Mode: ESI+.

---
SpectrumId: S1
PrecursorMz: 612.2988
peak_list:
  70.0658: 100  # C4H8N+
  74.0607: 2
  84.0813: 3
  86.0606: 10  # C4H8NO+
  86.0969: 2
  97.0288: 7  # C5H5O2+
  98.0323: 2
  110.0715: 3
  114.0551: 4  # C5H8NO2+
  115.0867: 3
  127.0867: 16  # C6H11N2O+
  129.1023: 4
  131.0818: 2
  136.0618: 12  # C5H6N5+
  137.0657: 3
  142.0498: 4  # C6H8NO3+
  143.0815: 5  # C6H11N2O2+
  150.0772: 3
  155.0814: 13  # C7H11N2O2+
  159.0764: 4  # C6H11N2O3+
  171.0762: 11  # C7H11N2O3+
  187.1076: 37  # C8H15N2O3+
  189.0872: 2
  211.1079: 5  # C10H15N2O3+
  238.1190: 3
  244.1287: 9  # C10H18N3O4+
  256.1291: 4
  268.1292: 10  # C12H18N3O4+
  286.1396: 4  # C12H20N3O5+
  325.1508: 2
  357.1762: 19  # C14H29O10+
  408.1832: 3
  408.1894: 2
  425.2097: 3
  426.1979: 3
  454.2289: 40  # C20H32N5O7+
Result: Likely formula C26H41N7O10 ([M+H]+, ion C26H42N7O10+). Class: Polypeptides. Collision energy 35.

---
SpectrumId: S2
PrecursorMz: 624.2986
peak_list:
  64.9977: 2
  68.0499: 4
  70.0658: 100  # C4H8N+
  84.0447: 4
  84.0812: 11  # C5H10N+
  86.0605: 32  # C4H8NO+
  86.0968: 8  # C5H12N+
  110.0715: 9  # C5H8N3+
  112.0870: 3
  114.0552: 5  # C5H8NO2+
  115.0869: 4
  127.0867: 30  # C6H11N2O+
  129.1026: 13  # C6H13N2O+
  136.0613: 6
  142.0499: 5  # C6H8NO3+
  143.0812: 30  # C6H11N2O2+
  151.1053: 2
  155.0815: 25  # C7H11N2O2+
  167.0822: 3
  171.0764: 76  # C7H11N2O3+
  183.0765: 6  # C8H11N2O3+
  187.1077: 54  # C8H15N2O3+
  211.1079: 9  # C10H15N2O3+
  240.1334: 3
  244.1299: 13
  268.1288: 17  # C12H18N3O4+
  284.1255: 3
  286.1396: 3
  325.1506: 4
  341.1445: 3
  357.1760: 34  # C14H29O10+
  381.1769: 8
  438.1974: 6
  454.2296: 71  # C20H32N5O7+
  511.2526: 4  # C22H35N6O8+
  624.2963: 9  # C27H42N7O10+ (precursor)
Result: Likely formula C27H41N7O10 ([M+H]+, ion C27H42N7O10+). Collision energy 35.

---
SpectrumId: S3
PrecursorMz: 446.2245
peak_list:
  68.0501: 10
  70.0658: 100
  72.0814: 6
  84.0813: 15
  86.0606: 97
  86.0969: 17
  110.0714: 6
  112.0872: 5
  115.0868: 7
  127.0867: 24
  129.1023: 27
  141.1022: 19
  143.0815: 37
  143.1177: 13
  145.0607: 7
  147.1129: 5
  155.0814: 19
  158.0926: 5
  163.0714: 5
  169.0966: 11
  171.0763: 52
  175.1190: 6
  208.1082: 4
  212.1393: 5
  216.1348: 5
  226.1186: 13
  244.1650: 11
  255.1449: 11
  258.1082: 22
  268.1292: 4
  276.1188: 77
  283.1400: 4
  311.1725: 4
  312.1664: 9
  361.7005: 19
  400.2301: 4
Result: Fragments with one fitting formula: 171.0763 C7H11N2O3+, 155.0814 C7H11N2O2+, 147.1129 C6H15N2O2+, 145.0607 C5H9N2O3+, 143.1177 C7H15N2O+, 143.0815 C6H11N2O2+, 141.1022 C7H13N2O+, 129.1023 C6H13N2O+, 127.0867 C6H11N2O+, 115.0868 C5H11N2O+, 110.0714 C5H8N3+, 86.0969 C5H12N+, 86.0606 C4H8NO+, 84.0813 C5H10N+. Commonly read as 86.0969 (leucine or isoleucine immonium), 84.0813 (lysine or pipecolate immonium), though other structures fit. Formula: undetermined. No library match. Collision energy 35.

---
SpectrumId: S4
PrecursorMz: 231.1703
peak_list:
  69.0705: 6  # C5H9+
  70.0658: 10  # C4H8N+
  71.0690: 5
  72.0814: 3
  84.0813: 2
  86.0536: 2
  86.0969: 100  # C5H12N+
  104.0529: 1
  118.0864: 2
  120.0810: 1
  149.1074: 3
  158.0995: 1
  186.1277: 2
  231.1709: 1  # C11H23N2O3+ (precursor)
Result: Tentatively H-Ile-Val-OH, CCC(C)C(N)C(=O)NC(C(=O)O)C(C)C or a related isomer (C11H22N2O3, [M+H]+). Class: Carboxylic acids and derivatives. Collision energy 35.
Ranked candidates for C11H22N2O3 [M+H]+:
- H-Ile-Val-OH, CCC(C)C(N)C(=O)NC(C(=O)O)C(C)C 51%
- Leucylvaline, CC(C)CC(N)C(=O)NC(C(=O)O)C(C)C 6%
- none of these 43%

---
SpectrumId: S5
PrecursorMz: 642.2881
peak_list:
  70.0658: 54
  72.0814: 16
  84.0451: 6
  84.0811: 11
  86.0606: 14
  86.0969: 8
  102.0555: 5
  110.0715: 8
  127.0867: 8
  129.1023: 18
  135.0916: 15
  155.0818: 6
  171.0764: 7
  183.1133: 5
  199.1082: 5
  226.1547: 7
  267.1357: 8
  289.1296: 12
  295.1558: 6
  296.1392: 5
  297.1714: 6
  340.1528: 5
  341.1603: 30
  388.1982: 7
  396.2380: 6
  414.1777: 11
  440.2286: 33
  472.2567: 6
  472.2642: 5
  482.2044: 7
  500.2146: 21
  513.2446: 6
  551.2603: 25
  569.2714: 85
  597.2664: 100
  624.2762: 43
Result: Losses from the precursor: CH3NO to 597.2664. Fragments with one fitting formula: 171.0764 C7H11N2O3+, 155.0818 C7H11N2O2+, 135.0916 C8H11N2+, 129.1023 C6H13N2O+, 127.0867 C6H11N2O+, 110.0715 C5H8N3+, 86.0969 C5H12N+, 86.0606 C4H8NO+, 84.0811 C5H10N+. Formula: undetermined. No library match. Collision energy 35.

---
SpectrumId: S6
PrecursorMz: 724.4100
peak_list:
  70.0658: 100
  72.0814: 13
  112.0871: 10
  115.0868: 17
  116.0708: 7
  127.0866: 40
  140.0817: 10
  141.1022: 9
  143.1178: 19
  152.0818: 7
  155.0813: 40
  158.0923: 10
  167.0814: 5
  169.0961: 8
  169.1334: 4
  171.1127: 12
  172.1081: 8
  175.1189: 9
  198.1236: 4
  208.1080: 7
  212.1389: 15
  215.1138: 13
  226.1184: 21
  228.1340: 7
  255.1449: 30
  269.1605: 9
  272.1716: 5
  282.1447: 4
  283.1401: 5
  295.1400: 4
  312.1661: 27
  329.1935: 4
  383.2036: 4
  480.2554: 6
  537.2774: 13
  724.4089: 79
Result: Fragments with one fitting formula: 172.1081 C7H14N3O2+, 171.1127 C8H15N2O2+, 167.0814 C8H11N2O2+, 158.0923 C6H12N3O2+, 155.0813 C7H11N2O2+, 152.0818 C7H10N3O+, 143.1178 C7H15N2O+, 141.1022 C7H13N2O+, 140.0817 C6H10N3O+, 127.0866 C6H11N2O+, 116.0708 C5H10NO2+, 115.0868 C5H11N2O+, 112.0871 C5H10N3+. Formula: undetermined. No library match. Collision energy 35.

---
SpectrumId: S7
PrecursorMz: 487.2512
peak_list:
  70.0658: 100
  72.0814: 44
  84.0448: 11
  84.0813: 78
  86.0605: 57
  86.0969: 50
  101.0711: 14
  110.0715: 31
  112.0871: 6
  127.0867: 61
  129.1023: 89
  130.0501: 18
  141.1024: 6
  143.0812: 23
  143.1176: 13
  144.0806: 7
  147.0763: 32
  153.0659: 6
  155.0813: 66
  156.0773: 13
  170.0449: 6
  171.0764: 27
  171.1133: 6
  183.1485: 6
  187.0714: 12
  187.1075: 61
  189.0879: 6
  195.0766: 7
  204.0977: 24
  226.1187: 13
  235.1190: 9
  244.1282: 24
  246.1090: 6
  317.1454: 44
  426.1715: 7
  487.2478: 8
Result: Fragments with one fitting formula: 171.1133 C8H15N2O2+, 171.0764 C7H11N2O3+, 170.0449 C7H8NO4+, 156.0773 C6H10N3O2+, 155.0813 C7H11N2O2+, 153.0659 C7H9N2O2+, 147.0763 C5H11N2O3+, 144.0806 C10H10N+, 143.0812 C6H11N2O2+, 141.1024 C7H13N2O+, 130.0501 C5H8NO3+, 129.1023 C6H13N2O+, 127.0867 C6H11N2O+, 112.0871 C5H10N3+, 110.0715 C5H8N3+, 101.0711 C4H9N2O+, 86.0969 C5H12N+, 86.0605 C4H8NO+, 84.0813 C5H10N+, 84.0448 C4H6NO+. Commonly read as 110.0715 (histidine immonium), 86.0969 (leucine or isoleucine immonium), 84.0813 (lysine or pipecolate immonium), though other structures fit. Formula: undetermined. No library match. Collision energy 35.

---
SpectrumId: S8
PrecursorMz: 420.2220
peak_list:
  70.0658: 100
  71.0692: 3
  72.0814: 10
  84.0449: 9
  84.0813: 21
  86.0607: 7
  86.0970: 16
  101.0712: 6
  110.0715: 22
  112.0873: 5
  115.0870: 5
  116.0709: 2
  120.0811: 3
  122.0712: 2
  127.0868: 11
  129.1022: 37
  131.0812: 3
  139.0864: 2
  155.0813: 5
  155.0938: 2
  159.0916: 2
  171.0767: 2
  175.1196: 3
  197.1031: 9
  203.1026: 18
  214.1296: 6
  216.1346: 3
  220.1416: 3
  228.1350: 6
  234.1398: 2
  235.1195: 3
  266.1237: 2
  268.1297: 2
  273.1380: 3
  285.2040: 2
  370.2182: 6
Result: Fragments with one fitting formula: 155.0813 C7H11N2O2+, 129.1022 C6H13N2O+, 127.0868 C6H11N2O+, 110.0715 C5H8N3+, 101.0712 C4H9N2O+, 84.0813 C5H10N+, 84.0449 C4H6NO+. Commonly read as 110.0715 (histidine immonium), 84.0813 (lysine or pipecolate immonium), though other structures fit. Formula: undetermined. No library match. Collision energy 35.
